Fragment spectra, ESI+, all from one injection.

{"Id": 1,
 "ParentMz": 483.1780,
 "ions": {"120.0817": 3, "166.0889": 2, "175.0386": 4, "231.1019": 2, "244.0602": 3, "251.0686": [11, "C14H12NaO3+"], "253.0841": [100, "C14H14NaO3+"], "254.0866": 17, "259.0947": [4, "C13H16NaO4+"], "268.0882": 3, "269.0744": 2, "365.1220": 2, "481.2410": 2}}
Interpretation: Tentative composition C28H28NaO6+. RT 4.8 min.

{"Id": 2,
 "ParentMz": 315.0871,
 "ions": {"95.0850": 6, "109.1045": 4, "121.1046": 3, "123.1169": 15, "136.0132": 9, "145.0999": 3, "147.0444": [18, "C9H7O2+"], "148.0477": 4, "175.0395": [84, "C10H7O3+"], "176.0420": 4, "177.0493": 3, "177.1633": 6, "184.1134": 3, "199.0641": 3, "201.0540": 3, "211.0320": 3, "214.0886": 3, "222.1406": 3, "237.0934": 3, "241.0840": 4, "254.0569": [28, "C15H10O4+•"], "255.0630": 9, "255.0951": 4, "264.0851": 5, "267.0880": 4, "271.0557": 6, "273.0887": 7, "282.0505": 23, "282.0952": 39, "288.0865": 3, "294.1068": 6, "297.1494": 21, "298.1446": 5, "300.0634": [26, "C16H12O6+•"], "313.1401": 4, "315.0873": [100, "C17H15O6+ precursor"]}}
Interpretation: Ion C17H15O6+, likely [M+H]+ of C17H14O6; structure open. This scan alone may not settle the call. RT 4.8 min.

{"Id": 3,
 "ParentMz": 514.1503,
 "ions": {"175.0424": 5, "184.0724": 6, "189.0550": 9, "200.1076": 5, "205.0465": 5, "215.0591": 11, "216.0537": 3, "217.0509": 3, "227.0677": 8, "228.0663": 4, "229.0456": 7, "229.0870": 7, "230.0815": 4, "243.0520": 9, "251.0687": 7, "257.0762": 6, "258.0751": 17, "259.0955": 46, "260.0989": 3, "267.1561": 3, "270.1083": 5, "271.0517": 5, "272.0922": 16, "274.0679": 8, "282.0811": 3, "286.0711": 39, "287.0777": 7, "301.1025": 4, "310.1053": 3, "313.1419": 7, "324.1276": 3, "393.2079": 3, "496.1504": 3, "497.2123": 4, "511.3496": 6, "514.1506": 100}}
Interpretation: Tentative composition C29H24NO8+. This scan alone may not settle the call. RT 6.4 min.

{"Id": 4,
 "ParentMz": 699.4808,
 "ions": {"81.0315": 2, "119.0844": 2, "121.1006": 3, "125.0578": 4, "159.1170": 4, "161.1322": [10, "C12H17+"], "201.1257": 2, "259.1670": [32, "C15H24NaO2+"], "260.1700": 6, "361.2358": [100, "C20H34NaO4+"], "362.2390": 21, "363.2420": 3, "365.1376": 2, "699.4810": [5, "C40H68NaO8+ precursor"]}}
Interpretation: Tentative composition C40H68NaO8+. RT 6.6 min.

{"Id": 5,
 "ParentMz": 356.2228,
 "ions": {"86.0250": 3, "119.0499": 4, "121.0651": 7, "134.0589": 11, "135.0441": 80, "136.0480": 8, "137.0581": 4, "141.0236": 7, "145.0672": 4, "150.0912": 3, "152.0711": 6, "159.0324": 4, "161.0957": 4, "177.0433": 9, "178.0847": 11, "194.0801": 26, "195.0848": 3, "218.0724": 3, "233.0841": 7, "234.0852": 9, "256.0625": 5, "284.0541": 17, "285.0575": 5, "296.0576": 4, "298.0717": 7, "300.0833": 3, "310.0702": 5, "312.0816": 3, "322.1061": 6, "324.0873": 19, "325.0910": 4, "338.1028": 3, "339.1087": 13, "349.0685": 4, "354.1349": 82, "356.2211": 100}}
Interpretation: Small ions: 152.0711 C8H10NO2+, 121.0651 C8H9O+. RT 6.9 min.

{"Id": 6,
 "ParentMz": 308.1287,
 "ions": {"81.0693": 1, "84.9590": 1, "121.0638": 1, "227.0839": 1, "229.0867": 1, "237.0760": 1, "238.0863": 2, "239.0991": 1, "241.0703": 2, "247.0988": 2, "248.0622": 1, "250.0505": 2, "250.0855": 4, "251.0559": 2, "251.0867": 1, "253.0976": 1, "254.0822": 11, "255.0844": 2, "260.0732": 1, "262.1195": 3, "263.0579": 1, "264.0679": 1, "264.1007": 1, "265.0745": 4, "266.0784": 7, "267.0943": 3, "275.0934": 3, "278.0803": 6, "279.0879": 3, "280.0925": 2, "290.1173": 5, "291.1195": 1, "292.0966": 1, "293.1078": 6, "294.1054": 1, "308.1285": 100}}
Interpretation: Ion C19H18NO3+, likely [M+H]+ of C19H17NO3; structure open. RT 7.5 min.

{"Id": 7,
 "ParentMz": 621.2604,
 "ions": {"203.0352": 4, "215.0339": 4, "220.1129": [5, "C16H14N+"], "227.0711": [4, "C14H11O3+"], "229.0855": [4, "C14H13O3+"], "241.0501": [5, "C14H9O4+"], "251.0683": 6, "252.1407": 4, "257.0828": [12, "C18H11NO+•"], "266.1550": [4, "C18H20NO+"], "268.0644": 4, "271.0948": 8, "301.1412": 8, "302.1476": 5, "310.0711": 4, "310.1083": [19, "C18H16NO4+"], "311.1341": 4, "313.1442": [100, "C19H21O4+"], "314.1496": 10, "324.0874": [6, "C18H14NO5+"], "324.1246": 26, "325.0951": 4, "338.1035": [49, "C19H16NO5+"], "339.1063": 15, "340.1170": 20, "341.1206": 5, "343.2238": 5, "361.2424": 4, "389.1217": 5, "390.1353": [17, "C23H20NO5+"], "391.1231": 5, "420.1462": 6, "540.0056": 4, "555.1982": 4, "575.2285": 4, "621.2632": [48, "C37H37N2O7+ precursor"]}}
Interpretation: Tentative composition C37H37N2O7+. RT 7.7 min.

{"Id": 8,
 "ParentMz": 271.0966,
 "ions": {"128.0599": 2, "143.0809": 1, "154.0809": 1, "155.0859": [1, "C12H11+"], "157.1017": [2, "C12H13+"], "165.0697": [1, "C13H9+"], "167.0848": [2, "C13H11+"], "169.0639": 3, "170.0718": 1, "171.0441": [1, "C11H7O2+"], "173.0602": [2, "C11H9O2+ loss of C5H6O2"], "181.0624": 1, "185.0604": [1, "C12H9O2+ loss of C4H6O2"], "185.0972": [3, "C13H13O+ loss of C3H2O3"], "189.0596": 1, "195.0831": 4, "199.0740": 3, "211.0739": 4, "212.0828": [2, "C14H12O2+•"], "213.0545": [7, "C13H9O3+ loss of C3H6O"], "213.0912": [4, "C14H13O2+ loss of C2H2O2"], "214.0939": 2, "217.0496": [4, "C12H9O4+ loss of C4H6"], "218.0534": 2, "226.0630": [10, "C14H10O3+•"], "227.0685": 2, "229.0857": [1, "C14H13O3+ loss of C2H2O"], "239.0730": 2, "241.0500": [17, "C14H9O4+ loss of C2H6"], "241.0870": [3, "C15H13O3+ loss of CH2O"], "242.0553": 3, "243.1047": 2, "253.0866": [1, "C16H13O3+ loss of H2O"], "256.0748": 3, "257.0705": 1, "271.0973": [100, "C16H15O4+ precursor"]}}
Interpretation: Composition C16H15O4+; not identified further. This scan alone may not settle the call. RT 8.2 min.

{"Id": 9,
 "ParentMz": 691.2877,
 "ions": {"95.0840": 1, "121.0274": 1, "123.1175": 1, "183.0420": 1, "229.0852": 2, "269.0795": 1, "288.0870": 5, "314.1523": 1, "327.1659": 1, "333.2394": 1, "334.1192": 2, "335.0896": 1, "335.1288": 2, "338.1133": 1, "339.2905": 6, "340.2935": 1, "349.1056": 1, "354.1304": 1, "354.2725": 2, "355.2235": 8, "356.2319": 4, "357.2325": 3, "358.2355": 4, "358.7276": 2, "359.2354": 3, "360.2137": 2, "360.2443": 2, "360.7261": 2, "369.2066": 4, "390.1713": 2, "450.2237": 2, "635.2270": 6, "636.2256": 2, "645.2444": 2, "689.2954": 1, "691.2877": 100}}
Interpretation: Neutral losses: C2H6O to 645.2444. Small ions: 123.1175 C9H15+. RT 9.1 min.

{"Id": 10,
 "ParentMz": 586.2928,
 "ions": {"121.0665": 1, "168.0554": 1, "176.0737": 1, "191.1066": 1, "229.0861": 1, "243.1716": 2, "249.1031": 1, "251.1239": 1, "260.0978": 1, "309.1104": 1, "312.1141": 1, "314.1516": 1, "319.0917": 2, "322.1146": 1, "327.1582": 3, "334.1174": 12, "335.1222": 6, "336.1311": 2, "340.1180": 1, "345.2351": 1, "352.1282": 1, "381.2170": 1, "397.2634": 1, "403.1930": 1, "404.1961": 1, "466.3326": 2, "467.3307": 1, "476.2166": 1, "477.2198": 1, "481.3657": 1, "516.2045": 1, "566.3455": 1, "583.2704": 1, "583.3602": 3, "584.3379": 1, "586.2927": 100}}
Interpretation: Small ions: 168.0554 C10H6N3+. RT 9.9 min.

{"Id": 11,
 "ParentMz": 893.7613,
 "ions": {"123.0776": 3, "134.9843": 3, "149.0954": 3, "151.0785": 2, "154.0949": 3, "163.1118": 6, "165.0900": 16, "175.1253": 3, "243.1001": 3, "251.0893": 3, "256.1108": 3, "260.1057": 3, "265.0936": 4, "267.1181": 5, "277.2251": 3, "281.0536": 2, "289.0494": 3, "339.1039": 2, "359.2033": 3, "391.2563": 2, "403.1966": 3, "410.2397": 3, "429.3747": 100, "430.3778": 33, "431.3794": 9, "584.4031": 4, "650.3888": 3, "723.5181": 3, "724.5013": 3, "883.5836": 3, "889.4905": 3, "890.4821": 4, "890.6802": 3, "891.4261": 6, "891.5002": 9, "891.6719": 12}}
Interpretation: Composition C58H101O6+; not identified further. This scan alone may not settle the call. RT 12.4 min.

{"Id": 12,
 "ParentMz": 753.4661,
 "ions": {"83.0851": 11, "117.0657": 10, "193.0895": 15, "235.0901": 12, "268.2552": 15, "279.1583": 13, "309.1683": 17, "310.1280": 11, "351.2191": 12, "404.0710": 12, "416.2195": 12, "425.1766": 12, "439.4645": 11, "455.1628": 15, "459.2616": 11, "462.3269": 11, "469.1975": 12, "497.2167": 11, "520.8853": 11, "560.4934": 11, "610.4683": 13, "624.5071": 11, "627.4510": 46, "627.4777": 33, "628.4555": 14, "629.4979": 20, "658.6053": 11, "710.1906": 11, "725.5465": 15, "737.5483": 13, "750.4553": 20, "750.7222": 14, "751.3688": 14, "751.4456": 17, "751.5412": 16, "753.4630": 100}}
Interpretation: Small ions: 117.0657 C4H9N2O2+, 83.0851 C6H11+. RT 14.4 min.

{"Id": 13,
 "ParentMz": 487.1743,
 "ions": {"147.0415": 3, "159.0463": 2, "175.0378": 5, "184.0549": 2, "185.0589": [6, "C12H9O2+"], "187.0345": 4, "187.0753": 2, "189.0557": [10, "C11H9O3+"], "201.0543": [4, "C12H9O3+"], "205.0492": [9, "C11H9O4+"], "213.0554": [25, "C13H9O3+"], "214.0645": 4, "217.0519": 9, "227.0698": [13, "C14H11O3+"], "228.0759": 3, "229.0495": [29, "C13H9O4+"], "229.0872": 23, "230.0902": 4, "243.0673": 3, "244.0752": 2, "245.0771": 2, "259.0973": [100, "C15H15O4+"], "260.1010": 16, "370.0892": 7, "379.0944": 6, "380.0906": 3, "386.1079": 4}}
Interpretation: Tentative composition C29H27O7+. Another ion of the same compound would help confirm this. RT 15.0 min.

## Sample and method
Sample origin: Citrus sinensis
Instrument: maXis 4G
Study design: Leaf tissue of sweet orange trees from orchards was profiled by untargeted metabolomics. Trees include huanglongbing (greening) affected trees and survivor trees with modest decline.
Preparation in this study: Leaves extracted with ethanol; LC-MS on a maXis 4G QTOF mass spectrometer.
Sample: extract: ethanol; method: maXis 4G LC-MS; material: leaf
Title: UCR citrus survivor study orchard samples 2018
